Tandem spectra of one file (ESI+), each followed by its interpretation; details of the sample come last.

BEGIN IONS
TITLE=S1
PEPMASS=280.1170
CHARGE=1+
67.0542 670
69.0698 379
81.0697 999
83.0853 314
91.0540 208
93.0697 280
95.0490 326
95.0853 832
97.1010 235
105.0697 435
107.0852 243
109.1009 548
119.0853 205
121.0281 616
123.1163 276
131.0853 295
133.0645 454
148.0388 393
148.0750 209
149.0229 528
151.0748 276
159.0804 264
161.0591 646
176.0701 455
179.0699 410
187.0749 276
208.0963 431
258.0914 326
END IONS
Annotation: Ion C14H18NO5+, likely [M+H]+ of C14H17NO5; structure open. RT = 2.2 min.
Peaks: 67.0542: C5H7+; 69.0698: C5H9+; 81.0697: C6H9+; 83.0853: C6H11+; 91.0540: C7H7+; 93.0697: C7H9+; 95.0490: C6H7O+; 95.0853: C7H11+; 97.1010: C7H13+; 105.0697: C8H9+; 107.0852: C8H11+; 109.1009: C8H13+; 119.0853: C9H11+; 121.0281: C7H5O2+; 123.1163: C9H15+; 131.0853: C10H11+; 133.0645: C9H9O+; 148.0388: C8H6NO2+; 148.0750: C9H10NO+; 149.0229: C8H5O3+; 151.0748: C9H11O2+; 159.0804: C11H11O+; 161.0591: C10H9O2+; 176.0701: C10H10NO2+; 179.0699: C10H11O3+; 187.0749: C12H11O2+ loss of C2H7NO3; 208.0963: C11H14NO3+ loss of C3H4O2
Candidates for C14H17NO5 [M+H]+, with the chance of each: 0.43 C=C1C(O)C2(C(=O)N1OC)C(=CCC)C=CC(=O)C2O; 0.07 CCC=C1C=CC(=O)C(O)C12C(=O)N(OC)C1(C)OC21; 0.50 other

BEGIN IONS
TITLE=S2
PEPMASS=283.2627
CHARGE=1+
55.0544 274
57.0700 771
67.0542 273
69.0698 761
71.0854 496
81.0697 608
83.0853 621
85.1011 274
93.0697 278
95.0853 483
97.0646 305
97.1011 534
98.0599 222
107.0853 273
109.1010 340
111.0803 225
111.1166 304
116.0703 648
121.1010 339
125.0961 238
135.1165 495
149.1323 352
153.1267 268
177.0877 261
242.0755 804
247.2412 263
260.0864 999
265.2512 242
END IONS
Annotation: Ion formula C18H35O2+; adduct and structure open. Class: Fatty Acyls. RT = 2.2 min.
Peaks: 55.0544: C4H7+; 57.0700: C4H9+; 67.0542: C5H7+; 69.0698: C5H9+; 71.0854: C5H11+; 81.0697: C6H9+; 83.0853: C6H11+; 85.1011: C6H13+; 93.0697: C7H9+; 95.0853: C7H11+; 97.0646: C6H9O+; 97.1011: C7H13+; 107.0853: C8H11+; 109.1010: C8H13+; 111.0803: C7H11O+; 111.1166: C8H15+; 121.1010: C9H13+; 125.0961: C8H13O+; 135.1165: C10H15+; 149.1323: C11H17+; 153.1267: C10H17O+; 247.2412: C18H31+ loss of 2 H2O; 265.2512: C18H33O+ loss of H2O

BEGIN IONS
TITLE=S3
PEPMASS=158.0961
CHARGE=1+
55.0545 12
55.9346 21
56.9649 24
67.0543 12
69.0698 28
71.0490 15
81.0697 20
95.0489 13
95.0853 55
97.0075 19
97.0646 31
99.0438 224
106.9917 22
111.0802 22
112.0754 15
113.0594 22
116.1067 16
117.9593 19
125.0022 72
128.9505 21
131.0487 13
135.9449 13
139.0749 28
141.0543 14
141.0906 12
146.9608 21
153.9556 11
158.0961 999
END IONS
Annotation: Ion formula probably C11H12N+. May be an in-source fragment. RT = 2.2 min

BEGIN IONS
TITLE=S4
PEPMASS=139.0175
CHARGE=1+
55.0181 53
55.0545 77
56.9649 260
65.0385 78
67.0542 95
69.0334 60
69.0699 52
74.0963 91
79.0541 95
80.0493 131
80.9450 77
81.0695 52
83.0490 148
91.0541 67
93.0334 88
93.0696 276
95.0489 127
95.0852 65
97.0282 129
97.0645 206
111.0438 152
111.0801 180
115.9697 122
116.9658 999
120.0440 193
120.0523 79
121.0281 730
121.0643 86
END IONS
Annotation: Low-mass fragments fit 65.0385 C5H5+, 55.0545 C4H7+. RT = 2.3 min

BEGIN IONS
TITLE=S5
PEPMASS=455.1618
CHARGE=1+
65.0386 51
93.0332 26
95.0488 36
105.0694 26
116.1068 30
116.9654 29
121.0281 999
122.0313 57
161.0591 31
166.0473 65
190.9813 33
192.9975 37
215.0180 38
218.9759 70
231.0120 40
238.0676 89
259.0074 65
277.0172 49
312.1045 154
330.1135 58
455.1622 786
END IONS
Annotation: Low-mass fragments fit 65.0386 C5H5+. Ranked ion formulas (unconfirmed): C18H28N2NaO10+ (score 0.23, explains 92%). RT = 2.3 min

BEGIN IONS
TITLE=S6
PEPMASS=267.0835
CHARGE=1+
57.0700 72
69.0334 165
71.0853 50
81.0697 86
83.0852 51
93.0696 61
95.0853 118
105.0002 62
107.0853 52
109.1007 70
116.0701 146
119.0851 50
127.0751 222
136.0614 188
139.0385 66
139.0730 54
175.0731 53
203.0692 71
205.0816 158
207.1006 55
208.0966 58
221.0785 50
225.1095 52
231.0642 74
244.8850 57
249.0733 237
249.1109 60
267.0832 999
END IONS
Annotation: Ion formula probably C11H16NaO6+. RT = 2.3 min.
Peaks: 57.0700: C4H9+; 69.0334: C4H5O+; 71.0853: C5H11+; 81.0697: C6H9+; 83.0852: C6H11+; 93.0696: C7H9+; 95.0853: C7H11+; 107.0853: C8H11+; 109.1007: C8H13+; 119.0851: C9H11+; 127.0751: C7H11O2+; 139.0385: C7H7O3+; 139.0730: C6H12NaO2+; 175.0731: C9H12NaO2+ loss of C2H4O4; 221.0785: C10H14NaO4+ loss of CH2O2; 249.0733: C11H14NaO5+ loss of H2O; 267.0832: C11H16NaO6+ (precursor)

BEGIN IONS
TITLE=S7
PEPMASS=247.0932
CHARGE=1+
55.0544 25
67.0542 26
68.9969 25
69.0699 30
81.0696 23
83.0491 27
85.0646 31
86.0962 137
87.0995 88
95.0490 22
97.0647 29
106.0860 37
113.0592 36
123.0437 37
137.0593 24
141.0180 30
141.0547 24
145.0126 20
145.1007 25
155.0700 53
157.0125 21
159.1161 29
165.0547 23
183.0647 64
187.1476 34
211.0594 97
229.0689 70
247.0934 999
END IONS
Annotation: Low-mass fragments fit 155.0700 C8H11O3+, 145.1007 C11H13+, 141.0547 C7H9O3+, 141.0180 C6H5O4+, 123.0437 C7H7O2+, 113.0592 C6H9O2+, 106.0860 C4H12NO2+, 97.0647 C6H9O+, 95.0490 C6H7O+, 86.0962 C5H12N+, 85.0646 C5H9O+, 83.0491 C5H7O+, 81.0696 C6H9+, 69.0699 C5H9+, 67.0542 C5H7+, 55.0544 C4H7+. Often a marker: 86.0962 (leucine or isoleucine immonium); isomers are possible. RT = 2.3 min

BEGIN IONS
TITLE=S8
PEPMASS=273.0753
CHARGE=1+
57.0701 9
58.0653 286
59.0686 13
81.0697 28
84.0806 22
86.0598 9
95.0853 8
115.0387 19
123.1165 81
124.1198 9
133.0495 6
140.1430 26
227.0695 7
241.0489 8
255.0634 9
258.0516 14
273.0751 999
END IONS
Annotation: Ion formula probably C15H13O5+. RT = 2.3 min

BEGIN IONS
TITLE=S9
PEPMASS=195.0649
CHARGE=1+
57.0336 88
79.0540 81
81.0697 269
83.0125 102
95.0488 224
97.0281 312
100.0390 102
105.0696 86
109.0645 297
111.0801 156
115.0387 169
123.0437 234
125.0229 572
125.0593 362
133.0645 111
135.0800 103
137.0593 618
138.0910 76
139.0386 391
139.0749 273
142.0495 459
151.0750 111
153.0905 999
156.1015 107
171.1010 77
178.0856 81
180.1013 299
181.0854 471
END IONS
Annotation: Ion C10H11O4+, likely [M+H]+ of C10H10O4; structure open. RT = 2.3 min.
Peaks: 57.0336: C3H5O+; 79.0540: C6H7+; 81.0697: C6H9+; 83.0125: C4H3O2+; 95.0488: C6H7O+; 97.0281: C5H5O2+ loss of C5H6O2; 105.0696: C8H9+ loss of C2H2O4; 109.0645: C7H9O+ loss of C3H2O3; 111.0801: C7H11O+ loss of C3O3; 115.0387: C5H7O3+ loss of C5H4O; 123.0437: C7H7O2+ loss of C3H4O2; 125.0229: C6H5O3+ loss of C4H6O; 125.0593: C7H9O2+ loss of C3H2O2; 133.0645: C9H9O+ loss of CH2O3; 137.0593: C8H9O2+ loss of C2H2O2; 139.0386: C7H7O3+ loss of C3H4O; 139.0749: C8H11O2+ loss of C2O2; 151.0750: C9H11O2+ loss of CO2

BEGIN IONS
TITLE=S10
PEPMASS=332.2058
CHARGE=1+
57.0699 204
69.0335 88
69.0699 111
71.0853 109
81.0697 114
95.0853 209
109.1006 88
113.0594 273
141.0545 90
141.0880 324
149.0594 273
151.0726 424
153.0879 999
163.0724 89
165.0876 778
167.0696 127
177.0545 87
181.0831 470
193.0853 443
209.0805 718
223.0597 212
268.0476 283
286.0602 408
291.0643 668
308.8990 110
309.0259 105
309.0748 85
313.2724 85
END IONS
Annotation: Ion formula probably C16H30NO6+. This scan alone may not settle the call. Some main peaks are unassigned, so the spectrum may be mixed. RT = 2.4 min

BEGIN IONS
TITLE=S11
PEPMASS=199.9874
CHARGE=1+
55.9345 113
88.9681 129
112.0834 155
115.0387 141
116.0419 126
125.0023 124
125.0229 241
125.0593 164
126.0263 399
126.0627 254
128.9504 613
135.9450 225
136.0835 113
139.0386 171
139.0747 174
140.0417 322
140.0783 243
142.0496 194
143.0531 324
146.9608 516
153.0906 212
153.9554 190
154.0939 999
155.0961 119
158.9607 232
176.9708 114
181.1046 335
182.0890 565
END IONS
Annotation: Reads as iron adduct ion (FeC5H8N2O3+). This scan alone may not settle the call. RT = 2.4 min

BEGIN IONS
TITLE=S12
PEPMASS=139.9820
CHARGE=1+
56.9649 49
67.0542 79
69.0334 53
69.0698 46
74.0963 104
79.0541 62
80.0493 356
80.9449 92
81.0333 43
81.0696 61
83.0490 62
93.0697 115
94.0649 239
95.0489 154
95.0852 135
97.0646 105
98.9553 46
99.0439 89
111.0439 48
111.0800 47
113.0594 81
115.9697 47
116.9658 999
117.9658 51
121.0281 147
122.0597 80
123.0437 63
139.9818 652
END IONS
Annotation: Unknown. RT = 2.4 min

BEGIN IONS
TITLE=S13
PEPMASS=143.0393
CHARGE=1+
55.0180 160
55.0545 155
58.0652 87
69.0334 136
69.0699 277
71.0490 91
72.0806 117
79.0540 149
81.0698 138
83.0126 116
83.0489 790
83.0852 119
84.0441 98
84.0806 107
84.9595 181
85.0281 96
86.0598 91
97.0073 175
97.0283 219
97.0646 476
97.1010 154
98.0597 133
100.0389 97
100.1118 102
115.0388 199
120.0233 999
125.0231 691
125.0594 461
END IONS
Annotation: Low-mass fragments fit 98.0597 C5H8NO+, 97.0646 C6H9O+, 84.0441 C4H6NO+, 83.0489 C5H7O+, 81.0698 C6H9+, 79.0540 C6H7+, 71.0490 C4H7O+, 69.0699 C5H9+, 69.0334 C4H5O+, 55.0545 C4H7+. RT = 2.4 min

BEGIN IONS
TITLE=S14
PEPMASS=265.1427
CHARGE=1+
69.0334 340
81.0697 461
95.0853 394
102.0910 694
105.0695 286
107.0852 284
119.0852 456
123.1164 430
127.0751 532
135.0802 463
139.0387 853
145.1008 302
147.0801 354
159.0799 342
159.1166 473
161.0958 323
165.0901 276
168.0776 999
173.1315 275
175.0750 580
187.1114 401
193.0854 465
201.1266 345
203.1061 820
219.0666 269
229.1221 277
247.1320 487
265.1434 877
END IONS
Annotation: Ion C15H21O4+, likely [M+H]+ of C15H20O4; structure open. RT = 2.4 min.
Peaks: 69.0334: C4H5O+; 81.0697: C6H9+; 95.0853: C7H11+; 105.0695: C8H9+; 107.0852: C8H11+; 119.0852: C9H11+; 123.1164: C9H15+; 127.0751: C7H11O2+; 135.0802: C9H11O+; 139.0387: C7H7O3+; 145.1008: C11H13+; 147.0801: C10H11O+; 159.0799: C11H11O+; 159.1166: C12H15+; 161.0958: C11H13O+; 165.0901: C10H13O2+; 168.0776: C9H12O3+•; 173.1315: C13H17+ loss of C2H4O4; 175.0750: C11H11O2+ loss of C4H10O2; 187.1114: C13H15O+ loss of C2H6O3; 193.0854: C11H13O3+ loss of C4H8O; 201.1266: C14H17O+ loss of CH2O2 + H2O; 203.1061: C13H15O2+ loss of C2H6O2; 229.1221: C15H17O2+ loss of 2 H2O; 247.1320: C15H19O3+ loss of H2O; 265.1434: C15H21O4+ (precursor)

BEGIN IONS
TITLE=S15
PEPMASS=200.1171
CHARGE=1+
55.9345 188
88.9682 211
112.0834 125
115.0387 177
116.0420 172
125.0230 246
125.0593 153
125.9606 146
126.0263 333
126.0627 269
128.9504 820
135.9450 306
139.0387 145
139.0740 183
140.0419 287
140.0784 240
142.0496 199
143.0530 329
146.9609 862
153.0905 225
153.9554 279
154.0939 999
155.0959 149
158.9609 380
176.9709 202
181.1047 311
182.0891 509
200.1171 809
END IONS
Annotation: Low-mass fragments fit 142.0496 C6H8NO3+, 125.0593 C7H9O2+. RT = 2.4 min

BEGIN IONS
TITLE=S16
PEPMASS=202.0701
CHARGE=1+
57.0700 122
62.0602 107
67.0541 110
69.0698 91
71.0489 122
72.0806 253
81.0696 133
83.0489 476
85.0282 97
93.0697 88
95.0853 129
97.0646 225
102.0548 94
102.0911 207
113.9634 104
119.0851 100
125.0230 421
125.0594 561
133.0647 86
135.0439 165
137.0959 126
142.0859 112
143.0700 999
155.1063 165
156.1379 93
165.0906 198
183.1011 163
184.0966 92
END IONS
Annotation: Ion formula probably C8H12NO5+. RT = 2.4 min.
Peaks: 57.0700: C4H9+; 67.0541: C5H7+; 69.0698: C5H9+; 71.0489: C4H7O+; 81.0696: C6H9+; 83.0489: C5H7O+; 85.0282: C4H5O2+; 93.0697: C7H9+; 95.0853: C7H11+; 97.0646: C6H9O+; 125.0230: C6H5O3+ loss of C2H7NO2; 125.0594: C7H9O2+ loss of CH3NO3; 143.0700: C7H11O3+ loss of CHNO2

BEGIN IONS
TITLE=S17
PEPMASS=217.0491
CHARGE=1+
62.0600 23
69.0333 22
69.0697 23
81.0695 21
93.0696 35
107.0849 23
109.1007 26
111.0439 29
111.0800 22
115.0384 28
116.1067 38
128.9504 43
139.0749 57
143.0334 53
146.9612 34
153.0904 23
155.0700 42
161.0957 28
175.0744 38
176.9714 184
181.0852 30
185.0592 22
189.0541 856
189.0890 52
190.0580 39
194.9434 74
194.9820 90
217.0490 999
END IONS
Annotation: Ion formula probably C12H9O4+. RT = 2.4 min.
Peaks: 189.0541: C11H9O3+ loss of CO; 217.0490: C12H9O4+ (precursor)

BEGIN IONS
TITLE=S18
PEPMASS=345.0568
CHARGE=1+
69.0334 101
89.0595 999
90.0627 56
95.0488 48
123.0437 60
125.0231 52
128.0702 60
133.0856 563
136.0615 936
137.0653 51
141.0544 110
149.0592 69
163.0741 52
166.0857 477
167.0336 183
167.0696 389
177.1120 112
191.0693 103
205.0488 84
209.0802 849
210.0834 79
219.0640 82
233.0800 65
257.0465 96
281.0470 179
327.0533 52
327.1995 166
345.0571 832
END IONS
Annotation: Ion formula probably C15H14NaO8+. This scan alone may not settle the call. RT = 2.4 min.
Peaks: 69.0334: C4H5O+; 89.0595: C4H9O2+; 95.0488: C6H7O+; 123.0437: C7H7O2+; 125.0231: C6H5O3+; 141.0544: C7H9O3+; 149.0592: C9H9O2+; 163.0741: C10H11O2+; 167.0336: C8H7O4+; 167.0696: C9H11O3+; 191.0693: C11H11O3+; 205.0488: C11H9O4+; 209.0802: C11H13O4+; 219.0640: C12H11O4+; 233.0800: C13H13O4+; 345.0571: C15H14NaO8+ (precursor)

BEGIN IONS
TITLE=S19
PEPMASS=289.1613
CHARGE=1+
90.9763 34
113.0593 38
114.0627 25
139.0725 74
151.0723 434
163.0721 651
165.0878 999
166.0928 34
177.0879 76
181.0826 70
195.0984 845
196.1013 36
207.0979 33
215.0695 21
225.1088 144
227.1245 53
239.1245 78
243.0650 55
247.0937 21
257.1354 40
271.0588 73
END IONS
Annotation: Ion formula probably C10H21N6O4+. RT = 2.4 min

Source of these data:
Source: Alternaria
Instrument: Q Exactive
Method: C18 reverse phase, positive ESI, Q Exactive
Time: 3 weeks
Extract: ethyl acetate
Material: fungal culture extract
Title: Chemical and Genetic Fungal Diversity
